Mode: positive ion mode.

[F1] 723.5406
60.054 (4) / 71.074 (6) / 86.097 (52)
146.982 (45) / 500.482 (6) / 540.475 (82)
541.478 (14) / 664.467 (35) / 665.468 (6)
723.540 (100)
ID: The ion is C39H77N2NaO6P+. Elutes at 11.1 min.

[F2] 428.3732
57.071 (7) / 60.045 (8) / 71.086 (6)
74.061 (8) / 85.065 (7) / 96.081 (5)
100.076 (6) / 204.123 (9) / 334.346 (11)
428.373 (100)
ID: The ion is C25H50NO4+. (p = 0.95). Elutes at 11.2 min.
Annotated peaks: 57.071 C4H9+; 60.045 C2H6NO+; 71.086 C5H11+; 74.061 C3H8NO+; 85.065 C5H9O+; 96.081 C6H10N+; 100.076 C5H10NO+; 204.123 C9H18NO4+; 428.373 C25H50NO4+ (precursor)

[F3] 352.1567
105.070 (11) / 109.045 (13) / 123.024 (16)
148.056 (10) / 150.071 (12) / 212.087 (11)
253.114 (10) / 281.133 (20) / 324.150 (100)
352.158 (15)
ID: Fragments with one fitting formula: 105.070 C8H9+. Elutes at 11.2 min.

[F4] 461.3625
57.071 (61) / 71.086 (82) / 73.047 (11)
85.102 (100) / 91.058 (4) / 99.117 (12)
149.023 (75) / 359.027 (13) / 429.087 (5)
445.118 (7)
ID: [M+H]+ of C29H48O4; a weak lead is CC(C)CCCCCCCCOC(=O)c1ccccc1C(=O)OCCCCCCCC(C)C or something close to it. (p = 0.51). Elutes at 11.1 min.
Annotated peaks: 57.071 C4H9+; 71.086 C5H11+; 85.102 C6H13+; 99.117 C7H15+; 149.023 C8H5O3+
Ranked candidates for C29H48O4 [M+H]+: CC(C)CCCCCCCCOC(=O)c1ccccc1C(=O)OCCCCCCCC(C)C (0.16); 1-O-decyl 2-O-undecyl benzene-1,2-dicarboxylate, CCCCCCCCCCCOC(=O)c1ccccc1C(=O)OCCCCCCCCCC (0.08); CC(C)CCCCCCCCCCOC(=O)c1ccccc1C(=O)OCCCCCC(C)C (0.05); 1-O-decyl 2-O-(9-methyldecyl) benzene-1,2-dicarboxylate, CCCCCCCCCCOC(=O)c1ccccc1C(=O)OCCCCCCCCC(C)C (0.04); 2-O-(8-methylnonyl) 1-O-undecyl benzene-1,2-dicarboxylate, CCCCCCCCCCCOC(=O)c1ccccc1C(=O)OCCCCCCCC(C)C (0.03); something else (0.64)

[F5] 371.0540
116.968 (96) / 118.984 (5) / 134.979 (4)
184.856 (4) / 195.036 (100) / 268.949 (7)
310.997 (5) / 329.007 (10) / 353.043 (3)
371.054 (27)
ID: Likely metal adduct ion. (p = 0.78). Elutes at 11.1 min.

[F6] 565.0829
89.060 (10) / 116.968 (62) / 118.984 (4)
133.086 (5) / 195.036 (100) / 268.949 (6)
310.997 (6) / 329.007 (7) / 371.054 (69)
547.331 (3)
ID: Fragments with one fitting formula: 133.086 C6H13O3+, 89.060 C4H9O2+. Elutes at 11.1 min.

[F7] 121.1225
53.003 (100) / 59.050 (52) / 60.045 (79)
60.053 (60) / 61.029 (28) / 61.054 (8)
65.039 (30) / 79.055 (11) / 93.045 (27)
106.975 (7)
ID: Not annotated. Elutes at 11.1 min.

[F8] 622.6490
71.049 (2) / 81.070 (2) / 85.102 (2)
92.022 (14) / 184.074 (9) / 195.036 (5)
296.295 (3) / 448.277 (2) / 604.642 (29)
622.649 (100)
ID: Fragments with one fitting formula: 81.070 C6H9+, 71.049 C4H7O+. Elutes at 11.1 min.

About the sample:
Sample origin: Homo sapiens
MS platform: Q-Exactive MS
Study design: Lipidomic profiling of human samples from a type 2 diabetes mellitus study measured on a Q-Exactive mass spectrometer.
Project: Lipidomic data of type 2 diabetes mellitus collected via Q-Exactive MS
Keywords: metabolomics
